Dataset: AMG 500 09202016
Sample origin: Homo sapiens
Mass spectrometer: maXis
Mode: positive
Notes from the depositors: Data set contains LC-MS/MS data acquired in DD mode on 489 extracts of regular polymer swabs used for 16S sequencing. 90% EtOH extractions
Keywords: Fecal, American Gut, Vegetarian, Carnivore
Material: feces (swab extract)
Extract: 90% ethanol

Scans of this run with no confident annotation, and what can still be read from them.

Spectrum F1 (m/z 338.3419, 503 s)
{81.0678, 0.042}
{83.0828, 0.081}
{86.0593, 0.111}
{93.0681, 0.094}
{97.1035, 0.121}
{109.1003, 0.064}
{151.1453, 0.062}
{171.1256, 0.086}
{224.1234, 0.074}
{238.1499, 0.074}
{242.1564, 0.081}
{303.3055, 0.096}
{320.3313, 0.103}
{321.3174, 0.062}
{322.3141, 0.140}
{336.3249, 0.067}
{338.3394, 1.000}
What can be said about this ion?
Ion formula C22H44NO+; adduct and structure open.

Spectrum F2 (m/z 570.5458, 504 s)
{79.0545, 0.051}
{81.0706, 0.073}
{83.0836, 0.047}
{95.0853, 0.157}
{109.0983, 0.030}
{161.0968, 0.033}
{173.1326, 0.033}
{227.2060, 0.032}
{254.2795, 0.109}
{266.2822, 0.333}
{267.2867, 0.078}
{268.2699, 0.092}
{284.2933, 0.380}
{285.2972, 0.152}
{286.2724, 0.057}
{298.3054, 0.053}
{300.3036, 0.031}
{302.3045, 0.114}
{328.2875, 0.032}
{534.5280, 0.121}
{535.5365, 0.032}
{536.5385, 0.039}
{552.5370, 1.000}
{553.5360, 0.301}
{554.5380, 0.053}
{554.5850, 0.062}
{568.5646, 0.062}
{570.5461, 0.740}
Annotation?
Tentative composition C35H72NO4+. This scan alone may not settle the call.

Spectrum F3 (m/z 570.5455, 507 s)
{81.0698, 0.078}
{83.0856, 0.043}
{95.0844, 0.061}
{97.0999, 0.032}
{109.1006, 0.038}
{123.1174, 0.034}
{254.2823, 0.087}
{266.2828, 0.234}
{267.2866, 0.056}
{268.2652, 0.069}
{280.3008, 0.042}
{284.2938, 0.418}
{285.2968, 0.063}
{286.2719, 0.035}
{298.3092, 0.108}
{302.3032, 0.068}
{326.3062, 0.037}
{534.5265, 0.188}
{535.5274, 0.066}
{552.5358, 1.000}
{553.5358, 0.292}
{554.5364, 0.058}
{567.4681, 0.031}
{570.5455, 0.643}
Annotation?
Tentative composition C35H72NO4+. This scan alone may not settle the call. Confidence 0.88.
Fragment ions: 81.0698 C6H9+ | 83.0856 C6H11+ | 95.0844 C7H11+ | 266.2828 C18H36N+ | 284.2938 C18H38NO+ | 298.3092 C19H40NO+ | 552.5358 C35H70NO3+ (loss of H2O) | 570.5455 precursor

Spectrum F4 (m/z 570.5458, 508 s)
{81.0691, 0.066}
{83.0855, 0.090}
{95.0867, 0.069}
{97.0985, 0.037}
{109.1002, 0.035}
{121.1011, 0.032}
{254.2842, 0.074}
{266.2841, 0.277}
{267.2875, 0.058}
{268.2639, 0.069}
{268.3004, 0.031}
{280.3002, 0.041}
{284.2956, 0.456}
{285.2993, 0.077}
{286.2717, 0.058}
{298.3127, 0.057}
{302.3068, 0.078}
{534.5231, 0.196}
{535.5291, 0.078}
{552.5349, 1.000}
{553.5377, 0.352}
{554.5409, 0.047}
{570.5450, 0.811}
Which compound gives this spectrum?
A weak lead: Cer 35:0;O3, C35H71NO4, [M+H]+. Confidence 0.52.
Fragment ions: 81.0691 C6H9+ | 83.0855 C6H11+ | 254.2842 C17H36N+ | 266.2841 C18H36N+ | 268.2639 C17H34NO+ | 280.3002 C19H38N+ | 534.5231 C35H68NO2+ (loss of 2 H2O) | 552.5349 C35H70NO3+ (loss of H2O) | 570.5450 precursor

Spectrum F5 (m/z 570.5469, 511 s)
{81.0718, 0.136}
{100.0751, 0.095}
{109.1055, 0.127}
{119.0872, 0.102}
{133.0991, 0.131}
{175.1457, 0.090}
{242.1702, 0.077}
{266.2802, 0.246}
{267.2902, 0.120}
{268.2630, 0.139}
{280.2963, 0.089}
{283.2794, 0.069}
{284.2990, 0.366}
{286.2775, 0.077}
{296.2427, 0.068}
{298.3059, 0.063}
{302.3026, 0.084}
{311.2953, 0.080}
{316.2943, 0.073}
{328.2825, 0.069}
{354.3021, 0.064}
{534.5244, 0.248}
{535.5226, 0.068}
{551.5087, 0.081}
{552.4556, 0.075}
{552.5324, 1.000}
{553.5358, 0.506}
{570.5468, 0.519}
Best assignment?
Tentative composition C35H72NO4+. This scan alone may not settle the call.

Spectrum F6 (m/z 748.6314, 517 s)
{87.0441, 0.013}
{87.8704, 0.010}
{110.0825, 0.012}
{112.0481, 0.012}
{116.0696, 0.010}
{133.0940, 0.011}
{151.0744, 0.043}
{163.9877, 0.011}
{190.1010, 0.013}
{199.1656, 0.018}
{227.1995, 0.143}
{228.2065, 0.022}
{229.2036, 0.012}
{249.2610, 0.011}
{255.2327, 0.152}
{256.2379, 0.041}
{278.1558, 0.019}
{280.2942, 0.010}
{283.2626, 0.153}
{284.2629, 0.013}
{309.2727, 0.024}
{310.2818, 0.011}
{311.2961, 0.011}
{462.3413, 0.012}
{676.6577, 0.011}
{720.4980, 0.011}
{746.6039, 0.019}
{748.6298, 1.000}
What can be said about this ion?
Small ions: 87.0441 C4H7O2+. Formula: undetermined. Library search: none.

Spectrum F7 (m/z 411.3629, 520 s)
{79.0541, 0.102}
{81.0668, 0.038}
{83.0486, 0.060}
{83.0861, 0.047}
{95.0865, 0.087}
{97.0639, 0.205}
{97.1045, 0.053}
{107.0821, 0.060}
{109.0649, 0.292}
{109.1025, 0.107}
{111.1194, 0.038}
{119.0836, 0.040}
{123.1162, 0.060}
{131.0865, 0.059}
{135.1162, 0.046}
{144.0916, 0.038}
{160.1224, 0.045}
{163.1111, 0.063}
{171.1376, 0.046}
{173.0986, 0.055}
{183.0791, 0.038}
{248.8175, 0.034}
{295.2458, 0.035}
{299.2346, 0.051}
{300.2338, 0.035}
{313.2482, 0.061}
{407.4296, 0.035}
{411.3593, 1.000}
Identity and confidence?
Tentative composition C29H47O+.

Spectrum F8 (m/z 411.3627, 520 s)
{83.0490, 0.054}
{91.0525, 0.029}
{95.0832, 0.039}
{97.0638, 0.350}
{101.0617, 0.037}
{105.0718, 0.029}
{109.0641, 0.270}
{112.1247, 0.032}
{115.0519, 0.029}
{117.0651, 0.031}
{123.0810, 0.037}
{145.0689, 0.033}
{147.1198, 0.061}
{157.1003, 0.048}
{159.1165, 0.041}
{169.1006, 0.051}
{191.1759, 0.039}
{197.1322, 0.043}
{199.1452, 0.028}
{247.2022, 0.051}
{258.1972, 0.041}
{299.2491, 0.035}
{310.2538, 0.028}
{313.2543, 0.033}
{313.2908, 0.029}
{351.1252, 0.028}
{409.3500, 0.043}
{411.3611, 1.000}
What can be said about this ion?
Tentative composition C29H47O+. This scan alone may not settle the call. Confidence 0.81.
Fragment ions: 83.0490 C5H7O+ | 97.0638 C6H9O+ | 109.0641 C7H9O+ | 123.0810 C8H11O+ | 157.1003 C12H13+ | 159.1165 C12H15+ | 169.1006 C13H13+ | 197.1322 C15H17+ | 258.1972 C18H26O+• | 411.3611 precursor
Structure candidates for C29H46O [M+H]+, most likely first: Stigmasta-4,22-dien-3-one, CCC(C=CC(C)C1CCC2C3CCC4=CC(=O)CCC4(C)C3CCC12C)C(C)C, p=0.10 | C=C(CCC(C)C1CCC2C3CCC4=CC(=O)CCC4(C)C3CCC12C)C(C)(C)C, p=0.05 | CC(C)=C(C)CCC(C)C1CCC2C3C(C)CC4=CC(=O)CCC4(C)C3CCC12C, p=0.05 | C=C(C)C(C)(C)CCC(C)C1CCC2C3CCC4=CC(=O)CCC4(C)C3CCC12C, p=0.04 | not listed, p=0.76

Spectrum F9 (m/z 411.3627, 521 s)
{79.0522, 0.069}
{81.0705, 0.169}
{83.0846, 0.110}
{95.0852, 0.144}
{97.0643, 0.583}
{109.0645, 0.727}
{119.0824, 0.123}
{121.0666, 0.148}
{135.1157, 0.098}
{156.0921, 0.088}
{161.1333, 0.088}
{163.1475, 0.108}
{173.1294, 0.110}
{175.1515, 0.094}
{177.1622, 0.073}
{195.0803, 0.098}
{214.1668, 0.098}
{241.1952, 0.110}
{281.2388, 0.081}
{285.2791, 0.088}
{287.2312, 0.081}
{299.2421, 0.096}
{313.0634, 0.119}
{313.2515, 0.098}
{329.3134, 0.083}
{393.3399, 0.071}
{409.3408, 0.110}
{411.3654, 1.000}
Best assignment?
Small ions: 163.1475 C12H19+, 109.0645 C7H9O+, 95.0852 C7H11+. Formula candidates: C29H47O+ (43% of fragment height). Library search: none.

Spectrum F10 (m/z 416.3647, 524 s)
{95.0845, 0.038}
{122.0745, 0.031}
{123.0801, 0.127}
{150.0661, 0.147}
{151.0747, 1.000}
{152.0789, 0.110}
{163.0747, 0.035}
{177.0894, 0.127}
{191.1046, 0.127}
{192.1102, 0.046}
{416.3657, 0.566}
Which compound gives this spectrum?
Small ions: 123.0801 C8H11O+. Formula candidates: C24H51NO2P+ (42% of fragment height). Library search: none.

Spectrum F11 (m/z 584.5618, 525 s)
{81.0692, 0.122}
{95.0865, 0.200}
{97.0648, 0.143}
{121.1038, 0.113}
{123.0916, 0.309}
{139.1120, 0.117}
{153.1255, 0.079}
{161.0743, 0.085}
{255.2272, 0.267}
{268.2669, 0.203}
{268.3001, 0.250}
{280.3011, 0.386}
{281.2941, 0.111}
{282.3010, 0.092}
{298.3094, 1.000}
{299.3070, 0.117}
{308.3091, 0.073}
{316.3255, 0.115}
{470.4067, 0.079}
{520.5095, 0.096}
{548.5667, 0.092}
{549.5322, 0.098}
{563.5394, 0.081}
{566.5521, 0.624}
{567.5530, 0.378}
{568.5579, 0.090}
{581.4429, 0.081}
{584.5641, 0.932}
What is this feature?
Precursor loses H2O to 566.5521. Small ions: 139.1120 C9H15O+, 123.0916 C7H11N2+, 97.0648 C6H9O+, 81.0692 C6H9+. Formula: undetermined. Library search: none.

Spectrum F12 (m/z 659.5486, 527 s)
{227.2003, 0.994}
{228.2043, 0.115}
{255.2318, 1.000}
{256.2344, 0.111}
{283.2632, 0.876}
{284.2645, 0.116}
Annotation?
Likely CCCCCCCCCCCCCCCC(=O)OCCOCCOCCOCCOCCOC(=O)CCCCCCCCCCC or a close isomer (C38H74O8, [M+H]+). Confidence 0.72.
Fragment ions: 227.2003 C14H27O2+ | 255.2318 C16H31O2+ | 283.2632 C18H35O2+

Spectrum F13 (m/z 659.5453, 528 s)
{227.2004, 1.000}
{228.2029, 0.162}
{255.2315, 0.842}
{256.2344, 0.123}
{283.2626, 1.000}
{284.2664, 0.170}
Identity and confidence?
Tentative composition C38H75O8+. Another ion of the same compound would help confirm this. Confidence 0.70.
Fragment ions: 227.2004 C14H27O2+ | 255.2315 C16H31O2+ | 283.2626 C18H35O2+

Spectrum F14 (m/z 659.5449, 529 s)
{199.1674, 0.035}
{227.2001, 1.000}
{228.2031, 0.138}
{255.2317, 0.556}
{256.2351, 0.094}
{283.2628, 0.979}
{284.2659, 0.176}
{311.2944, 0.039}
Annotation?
Tentative composition C38H75O8+. Another ion of the same compound would help confirm this. Confidence 0.67.
Fragment ions: 227.2001 C14H27O2+ | 255.2317 C16H31O2+ | 283.2628 C18H35O2+

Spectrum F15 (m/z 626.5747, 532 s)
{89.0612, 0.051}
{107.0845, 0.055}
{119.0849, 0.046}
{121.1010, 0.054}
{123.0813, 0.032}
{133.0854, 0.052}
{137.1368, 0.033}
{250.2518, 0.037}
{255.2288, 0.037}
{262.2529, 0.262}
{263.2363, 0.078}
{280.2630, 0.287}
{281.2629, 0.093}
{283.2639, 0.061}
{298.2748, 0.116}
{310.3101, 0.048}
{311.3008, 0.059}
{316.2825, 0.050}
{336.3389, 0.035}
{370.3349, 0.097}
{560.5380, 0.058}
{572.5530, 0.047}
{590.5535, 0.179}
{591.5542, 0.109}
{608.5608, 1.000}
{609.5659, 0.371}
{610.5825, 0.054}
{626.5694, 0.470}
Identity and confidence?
Likely formula C38H75NO5 ([M+H]+, ion C38H76NO5+). Confidence 0.83.
Fragment ions: 107.0845 C8H11+ | 119.0849 C9H11+ | 121.1010 C9H13+ | 262.2529 C18H32N+ | 263.2363 C18H31O+ | 280.2630 C18H34NO+ | 310.3101 C20H40NO+ | 560.5380 C37H70NO2+ (loss of CH6O3) | 608.5608 C38H74NO4+ (loss of H2O) | 626.5694 precursor
